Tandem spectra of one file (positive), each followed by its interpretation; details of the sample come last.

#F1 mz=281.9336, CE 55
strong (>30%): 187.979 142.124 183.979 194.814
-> Reads as inorganic or metal-containing ion. Estimated probability 0.65. It comes off at 1549 s.

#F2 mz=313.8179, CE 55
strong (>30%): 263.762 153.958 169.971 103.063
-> Reads as inorganic or metal-containing ion. Estimated probability 0.65. It comes off at 1785 s.

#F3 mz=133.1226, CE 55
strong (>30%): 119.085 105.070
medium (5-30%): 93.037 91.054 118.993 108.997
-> No confident match or formula. It comes off at 1690 s.

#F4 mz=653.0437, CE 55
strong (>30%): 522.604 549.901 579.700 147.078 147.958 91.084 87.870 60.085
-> Reads as inorganic or metal-containing ion. Estimated probability 0.65. It comes off at 1846 s.

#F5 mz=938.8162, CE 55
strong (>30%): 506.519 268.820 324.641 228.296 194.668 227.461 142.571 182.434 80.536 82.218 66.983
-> Ion formula probably C60H108NO6+. Some main peaks are unassigned, so the spectrum may be mixed. It comes off at 1687 s.

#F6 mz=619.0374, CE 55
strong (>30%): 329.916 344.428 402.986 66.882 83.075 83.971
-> Reads as inorganic or metal-containing ion. Estimated probability 0.65. It comes off at 1766 s.

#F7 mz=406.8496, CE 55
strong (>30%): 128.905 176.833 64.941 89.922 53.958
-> Reads as inorganic or metal-containing ion. Estimated probability 0.65. It comes off at 1836 s.

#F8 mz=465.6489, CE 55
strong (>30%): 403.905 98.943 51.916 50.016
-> Reads as inorganic or metal-containing ion. Estimated probability 0.65. It comes off at 1580 s.

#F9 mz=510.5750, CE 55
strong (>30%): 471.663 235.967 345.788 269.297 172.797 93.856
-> Reads as inorganic or metal-containing ion. Estimated probability 0.65. It comes off at 1672 s.

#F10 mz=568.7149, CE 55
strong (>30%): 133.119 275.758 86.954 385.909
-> Reads as inorganic or metal-containing ion. Estimated probability 0.65. It comes off at 1538 s.

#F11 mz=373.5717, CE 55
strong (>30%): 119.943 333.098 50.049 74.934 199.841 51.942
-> Reads as inorganic or metal-containing ion. Estimated probability 0.65. It comes off at 1669 s.

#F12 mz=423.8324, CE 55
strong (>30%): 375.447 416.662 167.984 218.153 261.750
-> Reads as inorganic or metal-containing ion. Estimated probability 0.65. It comes off at 1540 s.

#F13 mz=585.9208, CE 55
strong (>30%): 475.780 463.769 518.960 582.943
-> Reads as inorganic or metal-containing ion. Estimated probability 0.65. It comes off at 1761 s.

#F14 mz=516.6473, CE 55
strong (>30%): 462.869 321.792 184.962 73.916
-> Reads as inorganic or metal-containing ion. Estimated probability 0.65. It comes off at 1631 s.

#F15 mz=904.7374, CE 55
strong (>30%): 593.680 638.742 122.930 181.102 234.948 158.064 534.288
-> Ion formula probably C58H98NO6+. Some main peaks are unassigned, so the spectrum may be mixed. It comes off at 1770 s.

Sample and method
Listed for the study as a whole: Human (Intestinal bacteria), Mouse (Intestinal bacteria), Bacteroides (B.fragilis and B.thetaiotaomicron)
Instrument: Thermo Q-Exactive HF
This injection: treatment: 13C-labelled inulin tracer; material: microbial cells; method: Fmoc-derivatization-LC-HRMS; time: 24 h; sample source: mouse feces
Study: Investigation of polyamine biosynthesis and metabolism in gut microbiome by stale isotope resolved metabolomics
